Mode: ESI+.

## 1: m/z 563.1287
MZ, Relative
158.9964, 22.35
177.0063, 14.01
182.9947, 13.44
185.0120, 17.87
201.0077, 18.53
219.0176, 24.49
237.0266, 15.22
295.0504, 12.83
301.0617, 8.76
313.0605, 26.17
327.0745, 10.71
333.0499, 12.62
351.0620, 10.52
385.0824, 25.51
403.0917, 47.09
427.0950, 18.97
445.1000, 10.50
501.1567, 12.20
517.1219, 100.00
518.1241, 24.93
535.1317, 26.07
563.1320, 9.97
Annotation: Losses from the precursor: CO to 535.1317, CH2O2 to 517.1219. Retention 3.2 min.

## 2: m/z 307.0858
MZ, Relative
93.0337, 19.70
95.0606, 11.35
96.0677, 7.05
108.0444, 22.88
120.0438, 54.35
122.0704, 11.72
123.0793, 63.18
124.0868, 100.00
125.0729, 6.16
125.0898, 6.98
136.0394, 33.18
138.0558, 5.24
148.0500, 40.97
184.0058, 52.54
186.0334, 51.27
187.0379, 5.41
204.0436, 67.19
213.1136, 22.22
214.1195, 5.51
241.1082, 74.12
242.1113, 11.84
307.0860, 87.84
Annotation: [M+H]+ of C13H14N4O3S, probably Cc1cc(C)nc(NS(=O)(=O)c2ccc(NC=O)cc2)n1. Likely class: Benzene and substituted derivatives. Retention 3.3 min.
Peak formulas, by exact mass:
307.0860: C13H15N4O3S+ (precursor)
241.1082: C13H13N4O+ (H2O2S lost)
213.1136: C12H13N4+ (CH2O3S lost)
204.0436: C6H10N3O3S+
186.0334: C6H8N3O2S+ from *S(=O)(=O)Nc1nc(C)cc(C)n1
184.0058: C7H6NO3S+ from *S(=O)(=O)c1ccc(NC=O)cc1
148.0500: C7H6N3O+
138.0558: C7H8NO2+
136.0394: C7H6NO2+
124.0868: C6H10N3+ from *Nc1nc(C)cc(C)n1
122.0704: C6H8N3+ from *Nc1nc(C)cc(C)n1
120.0438: C7H6NO+ from *c1ccc(NC=O)cc1
108.0444: C6H6NO+
95.0606: C5H7N2+
93.0337: C6H5O+
Chance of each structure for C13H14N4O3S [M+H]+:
0.72 Cc1cc(C)nc(NS(=O)(=O)c2ccc(NC=O)cc2)n1
0.28 something else

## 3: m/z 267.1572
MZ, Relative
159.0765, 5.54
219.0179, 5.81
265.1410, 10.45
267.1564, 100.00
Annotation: Tentative composition C13H24NaO4+. A better scan would help confirm this. Retention 3.8 min.

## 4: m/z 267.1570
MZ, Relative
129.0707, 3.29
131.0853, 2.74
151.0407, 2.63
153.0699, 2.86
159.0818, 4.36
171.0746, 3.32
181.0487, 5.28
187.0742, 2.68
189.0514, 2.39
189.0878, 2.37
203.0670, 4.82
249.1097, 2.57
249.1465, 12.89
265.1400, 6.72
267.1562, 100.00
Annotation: Tentative composition C13H24NaO4+. Retention 3.9 min.

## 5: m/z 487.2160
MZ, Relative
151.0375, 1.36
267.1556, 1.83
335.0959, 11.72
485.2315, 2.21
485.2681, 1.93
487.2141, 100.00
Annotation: Tentative composition C21H36NaO11+. Retention 4.0 min.
Peak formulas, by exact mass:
487.2141: C21H36NaO11+ (precursor)
267.1556: C13H24NaO4+
151.0375: C6H8NaO3+

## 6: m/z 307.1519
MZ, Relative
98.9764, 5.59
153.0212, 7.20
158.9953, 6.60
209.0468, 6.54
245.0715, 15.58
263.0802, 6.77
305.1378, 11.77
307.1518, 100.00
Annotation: Composition C15H24NaO5+; not identified further. A better scan would help confirm this. Retention 4.1 min.

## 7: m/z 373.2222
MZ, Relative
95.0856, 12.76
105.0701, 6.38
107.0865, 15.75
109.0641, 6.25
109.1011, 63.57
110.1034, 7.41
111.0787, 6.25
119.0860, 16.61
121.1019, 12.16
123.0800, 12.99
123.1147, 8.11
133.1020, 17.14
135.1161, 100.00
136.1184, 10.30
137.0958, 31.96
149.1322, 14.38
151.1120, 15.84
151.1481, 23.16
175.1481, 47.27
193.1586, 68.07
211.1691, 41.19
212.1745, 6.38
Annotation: Ion C19H33O7+, likely [M+H]+ of C19H32O7; structure open. Likely class: Fatty Acyls. Retention 4.2 min.
Peak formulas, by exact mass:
211.1691: C13H23O2+
193.1586: C13H21O+
175.1481: C13H19+
151.1481: C11H19+
151.1120: C10H15O+
149.1322: C11H17+
137.0958: C9H13O+
135.1161: C10H15+
133.1020: C10H13+
123.0800: C8H11O+
121.1019: C9H13+
119.0860: C9H11+
109.1011: C8H13+
109.0641: C7H9O+
107.0865: C8H11+
105.0701: C8H9+
95.0856: C7H11+
Chance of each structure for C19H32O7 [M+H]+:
0.12 CC1=CC(=O)CC(C)(C)C1CCC(C)OC1OC(CO)C(O)C(O)C1O
0.88 something else

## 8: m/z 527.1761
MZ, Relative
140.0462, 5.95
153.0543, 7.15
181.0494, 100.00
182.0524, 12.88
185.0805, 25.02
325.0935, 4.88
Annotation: [M+H]+ of C24H30O13; a weak lead is COc1cc(C(=O)OCC2OC(Oc3cc(OC)c(OC)c(OC)c3)C(O)C(O)C2O)cc(OC)c1O or something close to it. Likely class: Tannins. Retention 4.3 min.
Peak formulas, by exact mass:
325.0935: C15H17O8+
185.0805: C9H13O4+
181.0494: C9H9O4+
153.0543: C8H9O3+
Chance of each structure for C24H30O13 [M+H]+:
0.12 COc1cc(C(=O)OCC2OC(Oc3cc(OC)c(OC)c(OC)c3)C(O)C(O)C2O)cc(OC)c1O
0.04 COc1cc(OC)c(OC2OC(COC(=O)c3cc(OC)c(O)c(OC)c3)C(O)C(O)C2O)c(OC)c1 (in silico)
0.84 something else

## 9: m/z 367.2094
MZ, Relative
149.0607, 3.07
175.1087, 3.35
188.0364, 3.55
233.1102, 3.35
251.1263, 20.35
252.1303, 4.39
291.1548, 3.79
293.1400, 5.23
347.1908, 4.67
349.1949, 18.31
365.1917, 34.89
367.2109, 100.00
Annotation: Tentative composition C18H32NaO6+. A better scan would help confirm this. Retention 4.4 min.

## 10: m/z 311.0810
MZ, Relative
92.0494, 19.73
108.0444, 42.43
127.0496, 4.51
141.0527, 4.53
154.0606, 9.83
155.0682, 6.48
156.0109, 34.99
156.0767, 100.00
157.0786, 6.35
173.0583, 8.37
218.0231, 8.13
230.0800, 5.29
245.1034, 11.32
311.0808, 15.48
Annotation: [M+H]+ of C12H14N4O4S, probably Sulfadimethoxine, COc1cc(NS(=O)(=O)c2ccc(N)cc2)nc(OC)n1. Likely class: Benzene and substituted derivatives. Retention 4.5 min.
Peak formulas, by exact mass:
311.0808: C12H15N4O4S+ (precursor)
245.1034: C12H13N4O2+ (H2O2S lost)
218.0231: C6H8N3O4S+ from *S(=O)(=O)Nc1cc(OC)nc(OC)n1
156.0767: C6H10N3O2+ from *Nc1cc(OC)nc(OC)n1
156.0109: C6H6NO2S+ from *S(=O)(=O)c1ccc(N)cc1
154.0606: C6H8N3O2+ from *Nc1cc(OC)nc(OC)n1
127.0496: C5H7N2O2+
108.0444: C6H6NO+
92.0494: C6H6N+ from *c1ccc(N)cc1
Chance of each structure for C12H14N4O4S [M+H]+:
0.79 Sulfadimethoxine, COc1cc(NS(=O)(=O)c2ccc(N)cc2)nc(OC)n1
0.09 sulphamoprine, COc1cc(OC)nc(NS(=O)(=O)c2ccc(N)cc2)n1
0.05 Sulfadoxine, COc1ncnc(NS(=O)(=O)c2ccc(N)cc2)c1OC
0.07 something else

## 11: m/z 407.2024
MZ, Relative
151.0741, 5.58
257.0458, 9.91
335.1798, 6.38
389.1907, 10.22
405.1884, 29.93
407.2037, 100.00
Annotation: Tentative composition C20H32NaO7+. A better scan would help confirm this. Retention 4.6 min.

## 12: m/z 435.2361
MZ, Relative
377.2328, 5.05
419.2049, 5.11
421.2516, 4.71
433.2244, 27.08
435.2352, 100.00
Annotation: Tentative composition C22H36NaO7+. A better scan would help confirm this. Retention 4.8 min.

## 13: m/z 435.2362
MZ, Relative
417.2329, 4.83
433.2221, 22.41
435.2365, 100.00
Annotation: Tentative composition C22H36NaO7+. A better scan would help confirm this. Retention 4.9 min.

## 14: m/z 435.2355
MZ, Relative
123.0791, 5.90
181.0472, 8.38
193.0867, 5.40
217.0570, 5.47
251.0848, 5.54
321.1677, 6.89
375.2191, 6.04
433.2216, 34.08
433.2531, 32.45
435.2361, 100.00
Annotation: Tentative composition C22H36NaO7+. Retention 4.9 min.

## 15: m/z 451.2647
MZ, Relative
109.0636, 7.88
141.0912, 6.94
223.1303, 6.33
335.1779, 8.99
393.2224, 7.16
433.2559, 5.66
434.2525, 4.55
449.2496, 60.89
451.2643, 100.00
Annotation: Formula candidates: C32H35O2+, score 0.82. Under C32H35O2+: fragments: 433.2559 C32H33O+, 393.2224 C29H29O+, 335.1779 C26H23+, 141.0912 C8H13O2+, 109.0636 C7H9O+. Retention 5.0 min.

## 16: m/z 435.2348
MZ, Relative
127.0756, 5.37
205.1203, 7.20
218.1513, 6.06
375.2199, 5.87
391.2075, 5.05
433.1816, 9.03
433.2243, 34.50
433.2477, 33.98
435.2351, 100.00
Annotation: Tentative composition C22H36NaO7+. A better scan would help confirm this. Retention 5.0 min.

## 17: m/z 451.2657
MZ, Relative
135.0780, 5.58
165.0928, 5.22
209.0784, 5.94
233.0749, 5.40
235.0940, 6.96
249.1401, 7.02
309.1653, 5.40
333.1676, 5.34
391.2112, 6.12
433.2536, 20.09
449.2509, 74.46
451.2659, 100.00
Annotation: Tentative composition C23H40NaO7+. A better scan would help confirm this. Retention 5.3 min.

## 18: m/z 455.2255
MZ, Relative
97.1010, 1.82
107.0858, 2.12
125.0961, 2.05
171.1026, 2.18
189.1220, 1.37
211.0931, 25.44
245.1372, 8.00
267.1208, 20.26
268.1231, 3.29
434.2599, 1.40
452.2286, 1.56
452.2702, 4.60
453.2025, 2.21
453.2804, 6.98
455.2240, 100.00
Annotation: Tentative composition C21H36NaO9+. Retention 5.4 min.
Peak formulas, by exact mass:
455.2240: C21H36NaO9+ (precursor)
211.0931: C9H16NaO4+
171.1026: C9H15O3+
125.0961: C8H13O+
107.0858: C8H11+
97.1010: C7H13+

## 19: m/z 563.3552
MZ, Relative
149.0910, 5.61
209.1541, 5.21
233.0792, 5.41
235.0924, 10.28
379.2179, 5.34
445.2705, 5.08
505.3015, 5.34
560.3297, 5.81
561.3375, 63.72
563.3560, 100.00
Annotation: Tentative composition C30H52NaO8+. Retention 6.0 min.

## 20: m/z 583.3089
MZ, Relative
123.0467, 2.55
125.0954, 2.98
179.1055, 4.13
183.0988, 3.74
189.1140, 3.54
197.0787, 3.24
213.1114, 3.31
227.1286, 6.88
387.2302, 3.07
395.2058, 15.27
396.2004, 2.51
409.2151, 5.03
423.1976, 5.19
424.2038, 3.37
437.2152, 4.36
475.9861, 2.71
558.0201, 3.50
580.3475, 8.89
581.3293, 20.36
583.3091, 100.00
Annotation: Tentative composition C28H48NaO11+. Another ion of the same compound would help confirm this. Retention 6.1 min.
Peak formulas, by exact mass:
583.3091: C28H48NaO11+ (precursor)
437.2152: C21H34NaO8+
424.2038: C20H33NaO8+•
423.1976: C20H32NaO8+
227.1286: C12H19O4+
197.0787: C8H14NaO4+
183.0988: C8H16NaO3+
125.0954: C8H13O+

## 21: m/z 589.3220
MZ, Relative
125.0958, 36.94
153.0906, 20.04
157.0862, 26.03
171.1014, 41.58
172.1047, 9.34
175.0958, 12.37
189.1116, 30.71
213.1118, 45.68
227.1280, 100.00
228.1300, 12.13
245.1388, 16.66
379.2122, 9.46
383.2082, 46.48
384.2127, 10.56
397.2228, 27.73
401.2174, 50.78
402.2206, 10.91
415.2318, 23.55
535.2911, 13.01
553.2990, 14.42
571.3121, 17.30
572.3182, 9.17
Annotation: Tentative composition C29H49O12+. Retention 6.2 min.
Peak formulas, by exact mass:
571.3121: C29H47O11+ (H2O lost)
553.2990: C29H45O10+ (2 H2O lost)
535.2911: C29H43O9+ (3 H2O lost)
415.2318: C21H35O8+
401.2174: C20H33O8+
397.2228: C21H33O7+
383.2082: C20H31O7+
379.2122: C21H31O6+
245.1388: C12H21O5+
227.1280: C12H19O4+
213.1118: C11H17O4+
189.1116: C9H17O4+
175.0958: C8H15O4+
171.1014: C9H15O3+
157.0862: C8H13O3+
153.0906: C9H13O2+
125.0958: C8H13O+

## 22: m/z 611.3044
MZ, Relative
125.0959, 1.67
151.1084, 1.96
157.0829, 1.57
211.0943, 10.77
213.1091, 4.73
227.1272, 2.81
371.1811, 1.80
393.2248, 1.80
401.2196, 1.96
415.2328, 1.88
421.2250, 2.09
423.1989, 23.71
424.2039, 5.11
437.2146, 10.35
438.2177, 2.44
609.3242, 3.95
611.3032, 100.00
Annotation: Tentative composition C29H48NaO12+. Retention 6.2 min.
Peak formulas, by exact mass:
611.3032: C29H48NaO12+ (precursor)
421.2250: C23H33O7+
401.2196: C20H33O8+
371.1811: C20H28NaO5+
213.1091: C9H18NaO4+
211.0943: C9H16NaO4+
157.0829: C6H14NaO3+
151.1084: C8H16NaO+
125.0959: C8H13O+

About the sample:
Sample origin: Homo sapiens
Mass spectrometer: maXis
Preparation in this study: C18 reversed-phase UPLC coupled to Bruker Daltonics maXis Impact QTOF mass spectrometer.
Study design: Human fecal samples analysed by untargeted LC-MS metabolomics.
Material: feces
Method: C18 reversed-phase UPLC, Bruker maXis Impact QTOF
Study: ONR - Human- QTOF
